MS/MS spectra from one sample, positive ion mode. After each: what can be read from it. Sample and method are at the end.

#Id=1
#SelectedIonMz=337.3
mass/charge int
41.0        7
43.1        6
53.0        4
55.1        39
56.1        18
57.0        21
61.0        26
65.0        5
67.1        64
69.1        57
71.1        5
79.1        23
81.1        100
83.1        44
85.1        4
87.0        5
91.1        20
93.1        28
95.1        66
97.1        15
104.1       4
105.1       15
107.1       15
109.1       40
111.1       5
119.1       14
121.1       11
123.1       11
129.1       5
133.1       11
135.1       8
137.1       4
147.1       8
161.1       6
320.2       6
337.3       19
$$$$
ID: Tentative composition C20H37N2O2+. It comes off at 37 s.

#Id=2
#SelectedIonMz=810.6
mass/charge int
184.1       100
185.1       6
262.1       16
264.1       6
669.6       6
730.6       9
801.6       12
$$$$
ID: Tentative composition C45H81NO9P+. It comes off at 53 s.

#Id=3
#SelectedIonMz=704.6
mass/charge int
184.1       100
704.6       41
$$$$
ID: Tentative composition C39H79NO7P+. A better scan would help confirm this. It comes off at 47 s.

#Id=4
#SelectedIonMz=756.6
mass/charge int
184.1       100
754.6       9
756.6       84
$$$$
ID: Tentative composition C43H83NO7P+. A better scan would help confirm this. It comes off at 48 s.

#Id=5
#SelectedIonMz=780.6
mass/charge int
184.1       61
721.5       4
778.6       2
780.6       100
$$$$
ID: Tentative composition C45H83NO7P+. A better scan would help confirm this. It comes off at 48 s.

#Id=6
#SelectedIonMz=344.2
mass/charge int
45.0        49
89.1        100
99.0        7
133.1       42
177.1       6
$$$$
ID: Tentative composition C18H34NO5+. The call may need more than this one scan. It comes off at 61 s.

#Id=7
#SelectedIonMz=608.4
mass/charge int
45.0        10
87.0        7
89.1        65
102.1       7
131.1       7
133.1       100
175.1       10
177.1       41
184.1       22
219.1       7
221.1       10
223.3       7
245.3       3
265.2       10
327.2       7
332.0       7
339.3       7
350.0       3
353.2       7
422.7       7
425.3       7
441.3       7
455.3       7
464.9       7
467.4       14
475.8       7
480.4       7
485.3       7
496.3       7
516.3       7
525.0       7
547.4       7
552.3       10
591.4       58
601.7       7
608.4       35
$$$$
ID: Tentative composition C34H58NO8+. The call may need more than this one scan. It comes off at 101 s.

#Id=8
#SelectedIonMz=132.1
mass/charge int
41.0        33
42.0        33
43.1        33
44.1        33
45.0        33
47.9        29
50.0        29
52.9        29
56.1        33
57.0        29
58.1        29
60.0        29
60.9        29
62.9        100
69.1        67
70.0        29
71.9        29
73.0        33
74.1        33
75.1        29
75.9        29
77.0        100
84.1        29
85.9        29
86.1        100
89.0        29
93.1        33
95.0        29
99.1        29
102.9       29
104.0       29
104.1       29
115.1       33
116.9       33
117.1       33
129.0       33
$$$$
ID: Tentative composition C6H14NS+. It comes off at 119 s.

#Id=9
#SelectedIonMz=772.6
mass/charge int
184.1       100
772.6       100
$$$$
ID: Tentative composition C44H87NO7P+. The call may need more than this one scan. It comes off at 48 s.

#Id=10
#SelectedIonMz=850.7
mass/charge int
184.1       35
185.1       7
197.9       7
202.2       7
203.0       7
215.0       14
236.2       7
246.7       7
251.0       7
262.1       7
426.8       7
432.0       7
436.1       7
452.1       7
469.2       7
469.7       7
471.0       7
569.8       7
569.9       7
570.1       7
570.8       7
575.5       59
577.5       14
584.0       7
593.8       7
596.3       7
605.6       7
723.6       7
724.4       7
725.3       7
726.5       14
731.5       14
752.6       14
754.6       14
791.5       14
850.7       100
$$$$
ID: Tentative composition C50H93NO7P+. A better scan would help confirm this. It comes off at 114 s.

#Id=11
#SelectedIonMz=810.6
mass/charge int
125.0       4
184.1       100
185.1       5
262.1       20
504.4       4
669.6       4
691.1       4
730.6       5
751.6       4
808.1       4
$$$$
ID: Ion C45H81NO9P+, likely [M+H]+ of C45H80NO9P; structure open. Likely class: Glycerophospholipids. It comes off at 54 s.

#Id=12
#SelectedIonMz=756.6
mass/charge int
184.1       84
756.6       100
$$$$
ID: Tentative composition C43H83NO7P+. A better scan would help confirm this. It comes off at 52 s.

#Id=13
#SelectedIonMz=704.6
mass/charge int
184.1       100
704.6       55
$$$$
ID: Tentative composition C39H79NO7P+. A better scan would help confirm this. It comes off at 51 s.

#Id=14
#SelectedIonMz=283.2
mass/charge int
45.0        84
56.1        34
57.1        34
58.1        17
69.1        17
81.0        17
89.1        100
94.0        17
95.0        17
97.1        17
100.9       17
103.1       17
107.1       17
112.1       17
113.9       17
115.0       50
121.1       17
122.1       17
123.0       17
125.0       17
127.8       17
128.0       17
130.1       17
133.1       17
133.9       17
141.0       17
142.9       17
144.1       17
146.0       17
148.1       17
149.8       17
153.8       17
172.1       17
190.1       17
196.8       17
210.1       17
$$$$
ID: Tentative composition C14H28NaO4+. The call may need more than this one scan. It comes off at 55 s.

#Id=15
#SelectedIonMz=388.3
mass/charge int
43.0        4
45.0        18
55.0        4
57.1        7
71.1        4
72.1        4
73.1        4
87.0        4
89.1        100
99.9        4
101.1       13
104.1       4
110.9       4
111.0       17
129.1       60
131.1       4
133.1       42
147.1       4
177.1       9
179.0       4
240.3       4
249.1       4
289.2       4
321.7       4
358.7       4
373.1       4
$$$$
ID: Tentative composition C20H38NO6+. The call may need more than this one scan. It comes off at 62 s.

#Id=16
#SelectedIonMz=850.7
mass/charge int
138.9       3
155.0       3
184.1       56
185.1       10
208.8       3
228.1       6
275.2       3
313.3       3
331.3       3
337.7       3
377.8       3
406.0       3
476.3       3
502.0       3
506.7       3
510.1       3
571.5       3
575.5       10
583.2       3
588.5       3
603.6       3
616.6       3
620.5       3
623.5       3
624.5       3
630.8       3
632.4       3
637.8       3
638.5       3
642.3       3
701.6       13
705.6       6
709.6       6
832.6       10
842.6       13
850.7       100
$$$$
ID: Tentative composition C50H93NO7P+. A better scan would help confirm this. It comes off at 122 s.

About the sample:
Mass spectrometer: ABI Sciex 6600 TripleTOF
Run type: pooled QC
Sample metadata: chromatography: Reversed phase; ACQUITY UPLC BEH Amide (100 x 2.1mm,1.7um); sample source: MCF-7 cell; material: Breast cancer cells; treatment: quality control
Project: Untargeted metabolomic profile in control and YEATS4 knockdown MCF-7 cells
